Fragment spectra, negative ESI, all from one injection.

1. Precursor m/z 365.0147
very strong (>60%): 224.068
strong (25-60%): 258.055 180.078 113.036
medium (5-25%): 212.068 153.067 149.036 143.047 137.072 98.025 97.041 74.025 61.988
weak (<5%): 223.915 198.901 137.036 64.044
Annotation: Small ions: 153.067 C7H9N2O2-, 143.047 C5H7N2O3-, 137.072 C7H9N2O-, 113.036 C4H5N2O2-, 98.025 C4H4NO2-, 97.041 C4H5N2O-, 74.025 C2H4NO2-. RT 3.7 min. CE 77.

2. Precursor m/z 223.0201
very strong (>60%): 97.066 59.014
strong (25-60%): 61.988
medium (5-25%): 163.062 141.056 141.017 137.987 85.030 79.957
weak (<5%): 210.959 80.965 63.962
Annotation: No confident match or formula. The spectrum may be mixed. RT 3.2 min. CE 77.

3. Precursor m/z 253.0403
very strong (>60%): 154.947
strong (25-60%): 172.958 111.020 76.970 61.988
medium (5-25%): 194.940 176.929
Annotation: Likely inorganic or metal-containing ion. Estimated probability 0.65. The spectrum may be mixed. RT 2.5 min. CE 77.

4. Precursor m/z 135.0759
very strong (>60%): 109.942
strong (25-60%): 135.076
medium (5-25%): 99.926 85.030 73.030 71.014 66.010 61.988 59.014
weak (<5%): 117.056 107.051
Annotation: Small ions: 73.030 C3H5O2-, 59.014 C2H3O2-. RT 2.6 min. CE 77.

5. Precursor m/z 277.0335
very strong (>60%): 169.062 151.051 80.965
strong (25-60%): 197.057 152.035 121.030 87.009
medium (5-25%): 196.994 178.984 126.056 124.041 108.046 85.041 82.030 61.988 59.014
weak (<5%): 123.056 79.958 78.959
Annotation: Small ions: 169.062 C7H9N2O3-, 126.056 C6H8NO2-, 124.041 C6H6NO2-, 87.009 C3H3O3-, 85.041 C3H5N2O-, 82.030 C4H4NO-, 59.014 C2H3O2-. The spectrum may be mixed. RT 2.5 min. CE 77.

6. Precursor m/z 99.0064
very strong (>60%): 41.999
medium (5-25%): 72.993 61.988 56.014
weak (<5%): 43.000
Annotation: No annotation. The spectrum may be mixed. RT 3.3 min. CE 77.

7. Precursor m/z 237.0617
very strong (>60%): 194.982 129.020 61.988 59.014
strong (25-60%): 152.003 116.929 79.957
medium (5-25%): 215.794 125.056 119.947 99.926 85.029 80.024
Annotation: Small ions: 129.020 C5H5O4-, 85.029 C4H5O2-, 59.014 C2H3O2-. RT 3.7 min. CE 77.

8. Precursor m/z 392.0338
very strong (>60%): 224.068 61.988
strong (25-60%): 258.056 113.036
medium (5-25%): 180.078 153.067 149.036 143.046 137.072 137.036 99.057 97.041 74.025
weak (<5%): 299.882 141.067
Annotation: Formula candidates: C11H14N5O7S2- (89% of fragment height). Assuming C11H14N5O7S2-: main product ions: 258.056 C9H12N3O4S-, 224.068 C9H10N3O4-, 180.078 C8H10N3O2-, 153.067 C7H9N2O2-, 149.036 C7H5N2O2-, 143.046 C5H7N2O3-, 141.067 C6H9N2O2-, 137.072 C7H9N2O-, 137.036 C6H5N2O2-, 113.036 C4H5N2O2-, 99.057 C4H7N2O-, 97.041 C4H5N2O-, 74.025 C2H4NO2-. RT 3.7 min. CE 77.

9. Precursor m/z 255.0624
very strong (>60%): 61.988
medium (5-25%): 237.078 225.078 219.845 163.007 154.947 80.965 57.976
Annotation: Formula candidates: C10H11N2O6- (27% of fragment height). The spectrum may be mixed. RT 3.8 min. CE 77.

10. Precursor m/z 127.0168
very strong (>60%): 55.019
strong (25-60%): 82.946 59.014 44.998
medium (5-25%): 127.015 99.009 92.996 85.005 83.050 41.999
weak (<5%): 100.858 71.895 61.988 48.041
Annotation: Likely Glycerol, OCC(O)CO (C3H8O3, [M+Cl]-). Estimated probability 0.74. RT 2.3 min. CE 77.
Fragment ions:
  m/z 44.998 CHO2- (C2H7ClO lost)
  m/z 55.019 C3H3O- (H5ClO2 lost)
  m/z 59.014 C2H3O2- (CH5ClO lost)
Chance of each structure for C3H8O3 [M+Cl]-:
  Glycerol, OCC(O)CO (0.74)
  none of these (0.26)

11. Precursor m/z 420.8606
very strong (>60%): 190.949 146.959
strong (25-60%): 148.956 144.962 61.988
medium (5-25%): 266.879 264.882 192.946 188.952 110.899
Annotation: Likely inorganic or metal-containing ion. Estimated probability 0.65. RT 1.6 min. CE 77.

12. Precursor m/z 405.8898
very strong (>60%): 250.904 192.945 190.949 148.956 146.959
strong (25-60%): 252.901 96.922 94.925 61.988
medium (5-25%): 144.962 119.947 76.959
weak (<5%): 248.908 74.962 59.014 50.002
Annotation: Likely inorganic or metal-containing ion. Estimated probability 0.80. RT 1.6 min. CE 77.

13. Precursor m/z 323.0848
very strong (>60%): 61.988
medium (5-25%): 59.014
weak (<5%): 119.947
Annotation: Formula candidates: C9H15N4O9- (38% of fragment height). Small ions: 59.014 C2H3O2-. RT 1.4 min. CE 77.

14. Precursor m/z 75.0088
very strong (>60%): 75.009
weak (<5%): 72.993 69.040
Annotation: Composition C2H3O3-; not identified further. This scan alone may not settle the call. RT 2.3 min. CE 77.

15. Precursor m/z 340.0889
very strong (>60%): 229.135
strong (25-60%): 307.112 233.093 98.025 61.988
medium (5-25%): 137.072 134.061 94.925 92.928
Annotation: Ion formula probably C15H19ClN3O2S-. This ion alone may not settle the call. Estimated probability 0.78. RT 3.3 min. CE 77.
Fragment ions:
  m/z 98.025 C4H4NO2-
  m/z 134.061 C8H8NO-
  m/z 137.072 C7H9N2O-
  m/z 229.135 C14H17N2O-

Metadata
Organism: Mus musculus
Acquired on: Thermo orbitrap exploris 240
Study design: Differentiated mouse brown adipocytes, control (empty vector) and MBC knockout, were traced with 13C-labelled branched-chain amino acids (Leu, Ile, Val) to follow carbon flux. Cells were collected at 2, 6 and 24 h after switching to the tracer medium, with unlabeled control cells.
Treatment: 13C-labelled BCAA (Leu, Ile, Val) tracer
Time: 2 h
Genotype: MBC knockout
Material: differentiated brown adipocytes
Sample: chromatography: HILIC; ACQUITY UPLC BEH Amide (100 × 2.1mm, 1.7um)
Project: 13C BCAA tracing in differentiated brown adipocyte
